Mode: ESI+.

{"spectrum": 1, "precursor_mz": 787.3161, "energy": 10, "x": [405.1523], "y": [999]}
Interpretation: Composition C38H52NaO16+; not identified further. This scan alone may not settle the call. Estimated probability 0.95.
Annotated peaks: 405.1523 = C19H26NaO8+

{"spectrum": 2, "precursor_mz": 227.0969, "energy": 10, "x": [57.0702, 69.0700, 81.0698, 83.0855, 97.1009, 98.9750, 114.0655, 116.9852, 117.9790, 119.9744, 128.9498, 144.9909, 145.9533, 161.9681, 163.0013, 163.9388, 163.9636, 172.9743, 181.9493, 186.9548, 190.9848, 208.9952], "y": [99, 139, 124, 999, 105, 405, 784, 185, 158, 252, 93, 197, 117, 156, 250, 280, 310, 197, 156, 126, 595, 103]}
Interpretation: By mass alone: 57.0702 C4H9+.

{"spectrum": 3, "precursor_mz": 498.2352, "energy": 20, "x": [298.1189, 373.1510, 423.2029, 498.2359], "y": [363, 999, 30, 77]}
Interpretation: Ion formula probably C25H32N5O6+. Estimated probability 0.53.
Annotated peaks: 298.1189 = C16H16N3O3+; 373.1510 = C18H21N4O5+ loss of C7H11NO; 498.2359 = C25H32N5O6+ precursor

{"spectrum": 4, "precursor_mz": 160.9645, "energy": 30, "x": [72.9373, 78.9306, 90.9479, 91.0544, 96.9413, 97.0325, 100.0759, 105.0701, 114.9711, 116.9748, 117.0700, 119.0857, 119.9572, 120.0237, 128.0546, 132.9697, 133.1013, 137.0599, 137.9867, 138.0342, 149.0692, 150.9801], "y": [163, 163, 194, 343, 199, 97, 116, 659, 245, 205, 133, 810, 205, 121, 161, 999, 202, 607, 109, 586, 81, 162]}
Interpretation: Mass differences fit CO to 132.9697, CO2 to 116.9748.

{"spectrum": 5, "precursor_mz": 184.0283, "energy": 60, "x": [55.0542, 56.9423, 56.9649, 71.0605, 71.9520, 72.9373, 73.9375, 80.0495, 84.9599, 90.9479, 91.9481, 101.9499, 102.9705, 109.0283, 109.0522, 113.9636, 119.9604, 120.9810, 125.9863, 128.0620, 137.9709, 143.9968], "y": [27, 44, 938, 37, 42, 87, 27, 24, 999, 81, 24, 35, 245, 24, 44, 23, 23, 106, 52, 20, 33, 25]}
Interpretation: Reads as inorganic or metal-containing ion. Estimated probability 0.80.

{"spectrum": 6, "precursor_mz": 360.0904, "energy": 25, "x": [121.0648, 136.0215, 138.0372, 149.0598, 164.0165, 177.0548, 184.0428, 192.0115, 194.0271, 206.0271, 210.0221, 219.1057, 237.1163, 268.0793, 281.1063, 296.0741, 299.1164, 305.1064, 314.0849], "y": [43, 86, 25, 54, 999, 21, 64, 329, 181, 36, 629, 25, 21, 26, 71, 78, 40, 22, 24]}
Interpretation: [M+H]+ of C18H17NO5S; best candidate, uncertain: COc1ccc(C2Sc3ccccc3N(CC(=O)O)C(=O)C2O)cc1. Estimated probability 0.67.
Annotated peaks: 121.0648 = C8H9O+; 136.0215 = C7H6NS+; 149.0598 = C9H9O2+; 164.0165 = C8H6NOS+ loss of C10H12O4; 184.0428 = C8H10NO2S+ loss of C10H8O3; 192.0115 = C9H6NO2S+ loss of C9H12O3; 194.0271 = C9H8NO2S+ loss of C9H10O3; 210.0221 = C9H8NO3S+ loss of C9H10O2; 296.0741 = C17H14NO2S+ loss of CH2O2 + H2O
Ranked candidates for C18H17NO5S [M+H]+: COc1ccc(C2Sc3ccccc3N(CC(=O)O)C(=O)C2O)cc1 67%; other 33%

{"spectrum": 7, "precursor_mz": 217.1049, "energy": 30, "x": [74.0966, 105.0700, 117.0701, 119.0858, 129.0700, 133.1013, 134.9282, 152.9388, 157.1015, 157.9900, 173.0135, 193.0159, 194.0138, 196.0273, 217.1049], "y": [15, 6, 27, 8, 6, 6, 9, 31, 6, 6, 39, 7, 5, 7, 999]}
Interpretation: By mass alone: 157.1015 C12H13+, 133.1013 C10H13+, 129.0700 C10H9+, 119.0858 C9H11+, 117.0701 C9H9+, 105.0700 C8H9+, 74.0966 C4H12N+.

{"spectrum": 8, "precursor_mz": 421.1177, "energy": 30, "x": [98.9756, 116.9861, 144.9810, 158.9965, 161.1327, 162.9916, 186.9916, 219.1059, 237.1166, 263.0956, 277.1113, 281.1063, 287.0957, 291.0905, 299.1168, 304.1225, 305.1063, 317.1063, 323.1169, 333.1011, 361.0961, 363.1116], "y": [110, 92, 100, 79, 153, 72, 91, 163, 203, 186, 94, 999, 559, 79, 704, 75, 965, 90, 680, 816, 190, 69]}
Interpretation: Likely calcium adduct ion: CaC16H28NO7Cl+. Estimated probability 0.56.

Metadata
Organism listed for the study: Homo sapiens
Data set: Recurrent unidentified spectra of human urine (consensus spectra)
